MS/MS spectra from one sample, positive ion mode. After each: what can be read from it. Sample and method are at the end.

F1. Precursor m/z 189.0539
56.9414|89,
63.9178|83,
65.0400|73,
65.0581|63,
74.0150|91,
89.0379|260 = C7H5+,
90.1156|86,
103.0551|68,
105.0549|129,
105.0808|109,
115.0531|382 = C9H7+,
121.0279|951 = C7H5O2+,
125.0982|106,
129.0433|53,
131.9629|76,
133.0640|225 = C9H9O+,
134.0687|94,
161.0577|928,
161.0896|109,
162.0622|89,
171.0394|73,
189.0532|999 = C11H9O3+ (precursor)
Annotation: [M+H]+ of C11H8O3; a weak lead is Plumbagin, CC1=CC(=O)c2c(O)cccc2C1=O or something close to it. This scan alone may not settle the call. Eluted at 13.3 min.
Chance of each structure for C11H8O3 [M+H]+: Plumbagin, CC1=CC(=O)c2c(O)cccc2C1=O, p=30%; Isoplumbagin, CC1=CC(=O)c2cccc(O)c2C1=O, p=6%; none of these, p=64%

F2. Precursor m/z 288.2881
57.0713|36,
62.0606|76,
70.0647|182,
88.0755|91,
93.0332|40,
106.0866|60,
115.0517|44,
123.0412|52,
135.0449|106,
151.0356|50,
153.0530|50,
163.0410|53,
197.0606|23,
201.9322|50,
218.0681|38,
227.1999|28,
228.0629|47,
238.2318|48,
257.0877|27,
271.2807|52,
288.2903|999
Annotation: Ion formula C17H38NO2+; adduct and structure open. Eluted at 13.2 min.

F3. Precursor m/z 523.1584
207.0627|52,
249.1091|77,
289.0853|72 = C19H13O3+,
303.1045|54,
305.1199|54,
315.1024|77 = C21H15O3+,
316.1083|65,
317.0780|188,
318.0814|74,
327.0854|57 = C18H15O6+,
331.0960|93 = C21H15O4+,
333.1082|82,
341.9712|59,
342.9678|70,
343.0953|92 = C22H15O4+,
344.1059|221,
346.0819|300 = C21H14O5+•,
346.1110|52,
347.0744|67 = C17H15O8+,
359.0914|190 = C22H15O5+,
360.0546|98,
360.0997|879 = C22H16O5+•,
361.1060|999 = C22H17O5+,
361.2235|67,
362.1118|236,
363.1130|75,
388.0835|62,
521.1432|52
Annotation: Best ion formula, uncertain: C28H27O10+. Eluted at 13.1 min.

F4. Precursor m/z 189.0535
65.0385|227 = C5H5+,
67.0164|55,
74.0143|62,
77.0404|94,
79.0543|71,
89.0385|252 = C7H5+,
91.0532|82 = C7H7+,
93.0307|53,
101.0400|65,
103.0505|59,
105.0463|73,
105.0729|190,
106.0741|59,
111.0442|71,
113.0384|93 = C9H5+,
115.0539|978 = C9H7+,
116.0584|135,
121.0284|944 = C7H5O2+,
122.0331|184,
122.1395|52,
129.9356|55,
133.0636|333 = C9H9O+,
147.0407|55,
161.0603|999 = C10H9O2+,
162.0618|205,
171.0508|93,
176.0466|58,
189.0555|803 = C11H9O3+ (precursor)
Annotation: [M+H]+ of C11H8O3; a weak lead is Plumbagin, CC1=CC(=O)c2c(O)cccc2C1=O or something close to it. This scan alone may not settle the call. Eluted at 13.5 min.
Chance of each structure for C11H8O3 [M+H]+: Plumbagin, CC1=CC(=O)c2c(O)cccc2C1=O, p=30%; Isoplumbagin, CC1=CC(=O)c2cccc(O)c2C1=O, p=6%; none of these, p=64%

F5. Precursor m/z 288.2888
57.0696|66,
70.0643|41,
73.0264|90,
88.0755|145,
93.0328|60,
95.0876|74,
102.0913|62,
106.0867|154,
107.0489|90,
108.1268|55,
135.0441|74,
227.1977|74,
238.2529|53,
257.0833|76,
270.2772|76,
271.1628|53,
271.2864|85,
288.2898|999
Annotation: Ion formula C17H38NO2+; adduct and structure open. Eluted at 13.2 min.

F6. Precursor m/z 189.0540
53.0378|77 = C4H5+,
63.0241|147,
65.0451|94,
79.0546|81,
89.0392|249 = C7H5+,
93.0330|91 = C6H5O+,
105.0713|81,
108.9044|59,
115.0553|306,
118.0767|74,
119.0468|62,
121.0290|999 = C7H5O2+,
122.0301|79,
131.0461|72,
133.0642|147 = C9H9O+,
134.0657|40,
141.9305|59,
141.9588|57,
149.9503|55,
161.0604|421 = C10H9O2+,
171.0463|127,
183.8736|43,
189.0548|667 = C11H9O3+ (precursor)
Annotation: [M+H]+ of C11H8O3; a weak lead is Plumbagin, CC1=CC(=O)c2c(O)cccc2C1=O or something close to it. This scan alone may not settle the call. Eluted at 13.4 min.
Chance of each structure for C11H8O3 [M+H]+: Plumbagin, CC1=CC(=O)c2c(O)cccc2C1=O, p=30%; Isoplumbagin, CC1=CC(=O)c2cccc(O)c2C1=O, p=6%; none of these, p=64%

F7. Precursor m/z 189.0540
63.9934|98,
65.0389|182 = C5H5+,
65.0560|127,
77.0368|67,
77.0510|84,
79.0544|108,
89.0379|382 = C7H5+,
91.9489|69,
93.0330|91 = C6H5O+,
97.9722|88,
113.0379|74 = C9H5+,
115.0530|335,
116.0560|93,
121.0279|598 = C7H5O2+,
121.0545|117,
122.0324|222,
122.0492|69,
133.0614|139,
133.1001|115,
141.0287|103,
143.0513|65,
148.1194|117,
161.0602|999 = C10H9O2+,
162.0634|100,
171.0440|108 = C11H7O2+,
171.9787|69,
172.0454|98,
189.0542|868 = C11H9O3+ (precursor)
Annotation: [M+H]+ of C11H8O3; a weak lead is Plumbagin, CC1=CC(=O)c2c(O)cccc2C1=O or something close to it. This scan alone may not settle the call. Eluted at 13.4 min.
Chance of each structure for C11H8O3 [M+H]+: Plumbagin, CC1=CC(=O)c2c(O)cccc2C1=O, p=30%; Isoplumbagin, CC1=CC(=O)c2cccc(O)c2C1=O, p=6%; none of these, p=64%

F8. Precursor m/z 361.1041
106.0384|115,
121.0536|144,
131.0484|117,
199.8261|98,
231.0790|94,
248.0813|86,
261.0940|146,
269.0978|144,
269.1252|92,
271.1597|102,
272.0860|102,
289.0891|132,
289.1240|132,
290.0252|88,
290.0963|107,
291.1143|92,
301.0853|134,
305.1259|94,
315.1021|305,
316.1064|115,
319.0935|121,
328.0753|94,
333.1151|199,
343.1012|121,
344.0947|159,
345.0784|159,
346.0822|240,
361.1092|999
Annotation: Neutral losses: C2H2O to 319.0935. Eluted at 13.1 min.

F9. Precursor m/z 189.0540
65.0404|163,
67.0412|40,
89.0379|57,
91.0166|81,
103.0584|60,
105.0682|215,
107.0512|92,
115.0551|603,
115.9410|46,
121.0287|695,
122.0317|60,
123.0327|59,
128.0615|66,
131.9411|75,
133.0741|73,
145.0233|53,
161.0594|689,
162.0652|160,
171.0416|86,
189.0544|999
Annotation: Ion formula C11H9O3+; adduct and structure open. This scan alone may not settle the call. Eluted at 13.4 min.

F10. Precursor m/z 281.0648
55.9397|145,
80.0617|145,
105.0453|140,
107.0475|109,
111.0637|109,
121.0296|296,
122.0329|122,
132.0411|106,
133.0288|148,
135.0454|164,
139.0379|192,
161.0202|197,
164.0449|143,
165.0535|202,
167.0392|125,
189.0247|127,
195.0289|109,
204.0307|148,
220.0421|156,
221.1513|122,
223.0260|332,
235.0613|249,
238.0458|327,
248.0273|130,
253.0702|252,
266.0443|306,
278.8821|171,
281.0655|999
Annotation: Best ion formula, uncertain: C13H13O7+. Eluted at 13.7 min.

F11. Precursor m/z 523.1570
97.0310|63,
159.0399|30,
185.0573|30,
197.0591|30,
267.7197|34,
278.0986|33,
305.0786|30,
305.1169|44 = C20H17O3+,
310.0762|33,
315.1042|161,
316.1015|43,
317.0832|66,
318.0891|91,
319.0978|51,
332.1091|58,
333.1098|130,
333.2717|38,
334.1080|48,
335.1181|35,
343.0949|133 = C22H15O4+,
344.1022|123 = C22H16O4+•,
346.0833|277 = C21H14O5+•,
347.0876|120,
359.0896|184 = C22H15O5+,
360.0995|998 = C22H16O5+•,
361.1068|999 = C22H17O5+,
362.1096|217,
523.1561|30 = C28H27O10+ (precursor)
Annotation: Best ion formula, uncertain: C28H27O10+. Eluted at 13.1 min.

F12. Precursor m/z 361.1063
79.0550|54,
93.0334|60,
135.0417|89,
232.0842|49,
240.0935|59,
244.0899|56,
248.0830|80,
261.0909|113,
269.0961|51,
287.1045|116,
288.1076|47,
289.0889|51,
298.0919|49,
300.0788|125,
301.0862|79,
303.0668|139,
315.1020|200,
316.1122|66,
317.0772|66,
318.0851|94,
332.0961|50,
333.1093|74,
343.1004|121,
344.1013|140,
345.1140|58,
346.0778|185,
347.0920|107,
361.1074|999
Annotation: Best ion formula, uncertain: C22H17O5+. Eluted at 13.1 min.

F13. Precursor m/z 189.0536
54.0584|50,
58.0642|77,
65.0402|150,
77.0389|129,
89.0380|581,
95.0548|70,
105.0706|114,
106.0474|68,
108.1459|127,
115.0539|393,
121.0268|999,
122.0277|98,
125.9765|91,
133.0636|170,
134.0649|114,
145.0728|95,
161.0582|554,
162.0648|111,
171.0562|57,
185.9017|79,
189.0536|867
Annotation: Ion formula C11H9O3+; adduct and structure open. This scan alone may not settle the call. Eluted at 13.3 min.

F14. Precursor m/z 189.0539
47.9322|62,
65.0403|149,
77.0382|38 = C6H5+,
80.0591|46,
87.0221|81,
89.0373|193,
90.0458|43,
91.0538|53 = C7H7+,
92.0566|54,
93.0338|57 = C6H5O+,
103.0539|103 = C8H7+,
105.0710|83,
109.0860|50,
115.0537|341 = C9H7+,
116.0580|91,
121.0280|847 = C7H5O2+,
122.0268|47,
129.0448|53,
129.1047|47,
129.8413|57,
133.0630|368,
133.0840|51,
141.9594|47,
143.0472|86,
161.0595|710 = C10H9O2+,
162.0608|104,
171.0443|101 = C11H7O2+,
189.0539|999 = C11H9O3+ (precursor)
Annotation: [M+H]+ of C11H8O3; a weak lead is Plumbagin, CC1=CC(=O)c2c(O)cccc2C1=O or something close to it. This scan alone may not settle the call. Eluted at 13.6 min.
Chance of each structure for C11H8O3 [M+H]+: Plumbagin, CC1=CC(=O)c2c(O)cccc2C1=O, p=30%; Isoplumbagin, CC1=CC(=O)c2cccc(O)c2C1=O, p=6%; none of these, p=64%

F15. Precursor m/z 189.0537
57.9353|109,
63.0224|78 = C5H3+,
65.0383|437 = C5H5+,
77.0394|78 = C6H5+,
89.0378|717 = C7H5+,
90.0409|78,
91.0531|122,
103.0531|72,
105.0453|61,
111.0442|52,
115.0530|795,
117.0329|54 = C8H5O+,
117.0673|41,
119.0475|69,
121.0299|524,
129.0373|89,
143.0475|37,
144.0672|76,
147.0417|54,
161.0586|999 = C10H9O2+,
161.0819|48,
162.0609|82,
171.0668|89,
178.9164|48,
189.0544|651 = C11H9O3+ (precursor)
Annotation: [M+H]+ of C11H8O3; a weak lead is Plumbagin, CC1=CC(=O)c2c(O)cccc2C1=O or something close to it. This scan alone may not settle the call. Eluted at 13.4 min.
Chance of each structure for C11H8O3 [M+H]+: Plumbagin, CC1=CC(=O)c2c(O)cccc2C1=O, p=30%; Isoplumbagin, CC1=CC(=O)c2cccc(O)c2C1=O, p=6%; none of these, p=64%

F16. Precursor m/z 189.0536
65.0385|312 = C5H5+,
66.0397|57,
77.0394|66 = C6H5+,
85.0304|46,
87.0214|29,
89.0396|196,
93.0440|57,
103.0513|59,
106.9842|38,
115.0105|36,
115.0549|490 = C9H7+,
115.0718|70,
115.1441|53,
116.0572|89,
117.0451|55,
121.0288|999 = C7H5O2+,
122.0303|30,
127.0570|59,
131.0472|53,
133.0641|291 = C9H9O+,
134.0728|44,
135.0539|53,
143.0473|152,
161.0594|788 = C10H9O2+,
161.1208|42,
162.0625|149,
171.0427|145,
189.0543|608 = C11H9O3+ (precursor)
Annotation: [M+H]+ of C11H8O3; a weak lead is Plumbagin, CC1=CC(=O)c2c(O)cccc2C1=O or something close to it. This scan alone may not settle the call. Eluted at 13.5 min.
Chance of each structure for C11H8O3 [M+H]+: Plumbagin, CC1=CC(=O)c2c(O)cccc2C1=O, p=30%; Isoplumbagin, CC1=CC(=O)c2cccc(O)c2C1=O, p=6%; none of these, p=64%

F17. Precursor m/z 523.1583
69.0355|35,
81.0365|33,
135.0419|33,
159.0528|33,
185.8358|41,
287.1067|30,
291.1022|28,
292.8689|43,
305.0737|29,
315.0998|166 = C21H15O3+,
316.1127|32,
317.0854|30,
318.0938|31,
332.0995|46,
333.1124|133 = C21H17O4+,
343.0963|144 = C22H15O4+,
344.1045|134 = C22H16O4+•,
346.0833|239 = C21H14O5+•,
359.0920|212 = C22H15O5+,
360.0527|29,
360.0977|996 = C22H16O5+•,
360.9806|31,
361.0182|34,
361.0626|30,
361.1058|999 = C22H17O5+,
361.2087|33,
362.1085|197,
363.1097|59
Annotation: Best ion formula, uncertain: C28H27O10+. Eluted at 13.1 min.

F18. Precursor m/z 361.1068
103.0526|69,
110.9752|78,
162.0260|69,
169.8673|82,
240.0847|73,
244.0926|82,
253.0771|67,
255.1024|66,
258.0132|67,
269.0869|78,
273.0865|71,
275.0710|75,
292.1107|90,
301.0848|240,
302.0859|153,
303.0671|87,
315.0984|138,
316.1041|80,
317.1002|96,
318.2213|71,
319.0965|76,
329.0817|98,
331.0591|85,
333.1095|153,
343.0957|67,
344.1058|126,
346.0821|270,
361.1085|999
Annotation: Best ion formula, uncertain: C22H17O5+. This scan alone may not settle the call. Eluted at 13.1 min.

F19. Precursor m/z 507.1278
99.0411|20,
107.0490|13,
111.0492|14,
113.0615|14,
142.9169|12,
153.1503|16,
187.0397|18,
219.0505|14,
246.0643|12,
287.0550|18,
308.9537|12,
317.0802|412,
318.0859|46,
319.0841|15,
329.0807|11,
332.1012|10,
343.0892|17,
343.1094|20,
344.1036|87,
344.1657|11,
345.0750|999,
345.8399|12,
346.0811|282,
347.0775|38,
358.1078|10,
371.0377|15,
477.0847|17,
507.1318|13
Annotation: Neutral losses: C6H10O5 to 345.0750. Eluted at 13.7 min.

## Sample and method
Sample origin: Nepenthes x ventrata
MS platform: Bruker Daltonics maXis series
Study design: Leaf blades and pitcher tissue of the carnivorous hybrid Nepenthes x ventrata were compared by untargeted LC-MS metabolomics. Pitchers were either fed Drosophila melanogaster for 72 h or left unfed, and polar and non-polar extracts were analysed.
Sample metadata: method: concentrated injection, positive mode; treatment: untreated (no prey); time: 72 h; material: leaf blade; extract: polar (methanol buffer)
Dataset: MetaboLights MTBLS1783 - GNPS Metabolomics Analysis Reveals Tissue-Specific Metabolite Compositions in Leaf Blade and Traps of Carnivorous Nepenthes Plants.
